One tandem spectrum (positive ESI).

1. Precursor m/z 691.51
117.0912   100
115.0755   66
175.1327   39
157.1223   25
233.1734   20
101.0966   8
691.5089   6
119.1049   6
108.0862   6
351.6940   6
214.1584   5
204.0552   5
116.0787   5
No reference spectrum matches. No confident formula. Low-mass fragments fit 157.1223 C9H17O2+, 117.0912 C6H13O2+, 115.0755 C6H11O2+, 101.0966 C6H13O+. RT = 8.9 min

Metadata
Organisms in the study include: Homo sapiens, Felis catus
Instrument: qExactive
Preparation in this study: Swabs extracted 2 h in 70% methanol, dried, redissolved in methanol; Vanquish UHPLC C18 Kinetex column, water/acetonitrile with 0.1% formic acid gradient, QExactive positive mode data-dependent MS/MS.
Extract: 70% methanol swab extract
Method: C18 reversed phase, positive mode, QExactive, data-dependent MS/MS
Study: Fermentation Festival Samples GNPS
Tags: Fermentation
Repository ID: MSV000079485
